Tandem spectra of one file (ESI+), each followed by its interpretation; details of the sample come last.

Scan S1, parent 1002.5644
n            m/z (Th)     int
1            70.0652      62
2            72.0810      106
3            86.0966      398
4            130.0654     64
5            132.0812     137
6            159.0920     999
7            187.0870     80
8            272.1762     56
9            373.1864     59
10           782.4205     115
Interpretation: Fragment formulas: 159.0920 C10H11N2+, 132.0812 C9H10N+, 86.0966 C5H12N+, 72.0810 C4H10N+. Tentatively CCC(C)C(NC(=O)C(Cc1c[nH]c2ccccc12)NC(=O)C(C)NC(=O)C(CC(C)C)NC(=O)C(CC(C)C)NC(=O)C(N)CO)C(=O)NC(C(=O)NC(CCC(N)=O)C(=O)NC(C)C(=O)O)C(C)O or a related isomer (C47H75N11O13, [M+H]+). (p = 0.51). tR 4.8 min.

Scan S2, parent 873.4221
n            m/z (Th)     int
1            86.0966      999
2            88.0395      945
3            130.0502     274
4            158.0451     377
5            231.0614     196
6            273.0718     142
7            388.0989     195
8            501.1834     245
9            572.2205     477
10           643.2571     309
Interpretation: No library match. No confident formula. By mass alone: 130.0502 C5H8NO3+, 88.0395 C3H6NO2+, 86.0966 C5H12N+. Possible markers: 86.0966 (leucine or isoleucine immonium). tR 4.9 min.

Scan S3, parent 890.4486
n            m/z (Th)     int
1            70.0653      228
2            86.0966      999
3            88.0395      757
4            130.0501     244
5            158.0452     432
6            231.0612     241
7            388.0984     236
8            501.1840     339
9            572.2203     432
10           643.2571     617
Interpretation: Ion formula probably C37H64N9O16+. (p = 0.69). tR 4.9 min.

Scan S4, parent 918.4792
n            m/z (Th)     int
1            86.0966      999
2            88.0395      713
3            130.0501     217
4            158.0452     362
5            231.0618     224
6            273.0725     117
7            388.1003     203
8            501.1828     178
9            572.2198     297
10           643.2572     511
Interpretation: Ion formula probably C39H68N9O16+. (p = 0.59). tR 4.9 min.

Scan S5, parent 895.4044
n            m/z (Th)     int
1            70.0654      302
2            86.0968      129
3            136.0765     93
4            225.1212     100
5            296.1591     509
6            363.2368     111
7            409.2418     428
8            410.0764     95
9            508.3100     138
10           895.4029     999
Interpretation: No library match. No confident formula. By mass alone: 136.0765 C8H10NO+, 86.0968 C5H12N+, 70.0654 C4H8N+. Possible markers: 136.0765 (tyrosine immonium), 86.0968 (leucine or isoleucine immonium), 70.0654 (proline immonium). tR 4.9 min.

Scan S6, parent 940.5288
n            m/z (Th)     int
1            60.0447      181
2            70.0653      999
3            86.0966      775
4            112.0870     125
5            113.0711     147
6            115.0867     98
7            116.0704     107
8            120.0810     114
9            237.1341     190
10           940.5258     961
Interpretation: Ion formula probably C39H83NNaO22+. This ion alone may not settle the call. (p = 0.58). tR 4.9 min.

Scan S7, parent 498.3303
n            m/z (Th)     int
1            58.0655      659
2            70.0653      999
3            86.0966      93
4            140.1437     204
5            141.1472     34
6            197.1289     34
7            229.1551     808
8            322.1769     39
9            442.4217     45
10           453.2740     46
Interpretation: C24H44N5O6+; most likely C24H43N5O6 as [M+H]+. No structure assigned. This scan alone may not settle the call. (p = 0.86). tR 4.9 min.

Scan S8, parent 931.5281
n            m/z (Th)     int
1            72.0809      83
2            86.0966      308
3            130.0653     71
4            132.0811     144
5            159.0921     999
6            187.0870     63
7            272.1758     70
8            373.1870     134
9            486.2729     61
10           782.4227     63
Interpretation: C44H71N10O12+; most likely C44H70N10O12 as [M+H]+. No structure assigned. (p = 0.75). tR 4.9 min.
Ranked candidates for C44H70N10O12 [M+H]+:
  CC(C)CC(NC(=O)C(CC(C)C)NC(=O)C(CO)NC(=O)CNC(=O)CNC(=O)C(CC(C)C)NC(=O)C(Cc1c[nH]c2ccccc12)NC(=O)C(NC(=O)C(N)CO)C(C)C)C(=O)O, p=0.17
  not listed, p=0.83

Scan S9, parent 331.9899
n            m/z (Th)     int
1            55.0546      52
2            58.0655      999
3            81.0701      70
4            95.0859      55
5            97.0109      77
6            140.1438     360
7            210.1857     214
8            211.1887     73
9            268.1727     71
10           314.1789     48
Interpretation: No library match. No confident formula. By mass alone: 95.0859 C7H11+, 81.0701 C6H9+, 58.0655 C3H8N+, 55.0546 C4H7+. tR 4.9 min.

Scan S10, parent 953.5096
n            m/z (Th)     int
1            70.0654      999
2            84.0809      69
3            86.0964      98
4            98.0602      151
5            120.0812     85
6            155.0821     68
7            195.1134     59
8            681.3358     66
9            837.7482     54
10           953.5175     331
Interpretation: C44H70N10NaO12+; most likely C44H70N10O12 as [M+Na]+. No structure assigned. This ion alone may not settle the call. (p = 0.73). tR 4.9 min.

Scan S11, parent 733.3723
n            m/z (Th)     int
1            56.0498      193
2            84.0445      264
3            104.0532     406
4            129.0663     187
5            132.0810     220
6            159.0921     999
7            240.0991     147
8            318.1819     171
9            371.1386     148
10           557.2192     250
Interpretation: Ion formula probably C34H53N8O8S+. (p = 0.75). tR 4.9 min.

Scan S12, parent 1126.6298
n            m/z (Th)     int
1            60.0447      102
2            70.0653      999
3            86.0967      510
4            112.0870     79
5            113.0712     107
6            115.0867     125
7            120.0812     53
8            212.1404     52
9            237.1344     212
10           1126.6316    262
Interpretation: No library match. No confident formula. By mass alone: 120.0812 C8H10N+, 115.0867 C5H11N2O+, 113.0712 C5H9N2O+, 112.0870 C5H10N3+, 86.0967 C5H12N+, 70.0653 C4H8N+, 60.0447 C2H6NO+. Possible markers: 86.0967 (leucine or isoleucine immonium), 70.0653 (proline immonium). tR 5.0 min.

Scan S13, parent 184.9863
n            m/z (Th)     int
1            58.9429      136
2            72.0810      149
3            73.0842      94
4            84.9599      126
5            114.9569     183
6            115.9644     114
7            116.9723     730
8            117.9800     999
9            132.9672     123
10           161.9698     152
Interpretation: Likely inorganic or metal-containing ion. (p = 0.80). tR 5.0 min.

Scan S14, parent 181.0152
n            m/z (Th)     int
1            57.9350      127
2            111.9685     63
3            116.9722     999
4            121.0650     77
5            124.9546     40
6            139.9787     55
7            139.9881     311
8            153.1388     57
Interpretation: Likely inorganic or metal-containing ion. (p = 0.80). tR 5.0 min.

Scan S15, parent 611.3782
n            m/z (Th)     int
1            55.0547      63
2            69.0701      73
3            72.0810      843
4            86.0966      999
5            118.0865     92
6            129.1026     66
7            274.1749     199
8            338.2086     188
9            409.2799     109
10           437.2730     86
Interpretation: C29H51N6O8+; most likely C29H50N6O8 as [M+H]+. No structure assigned. Likely class: Polypeptides. (p = 0.85). tR 5.0 min.
Ranked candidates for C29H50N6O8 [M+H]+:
  CCC(C)C(NC(=O)C(CC(C)C)NC(=O)C1CCC(=O)N1)C(=O)NC(C(=O)NCC(=O)NC(C(=O)O)C(C)C)C(C)C (in silico), p=0.07
  CCC(C)C(NC(=O)C1CCC(=O)N1)C(=O)NC(C(=O)NC(C(=O)NCC(=O)NC(C(=O)O)C(C)C)C(C)C)C(C)CC (in silico), p=0.03
  not listed, p=0.90

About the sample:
Species: Homo sapiens
MS platform: Q Exactive
Clinical group: cystic fibrosis
Treatment: before Trikafta
Data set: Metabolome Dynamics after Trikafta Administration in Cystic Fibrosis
Keywords: Cystic fibrosis, TRIKAFTA
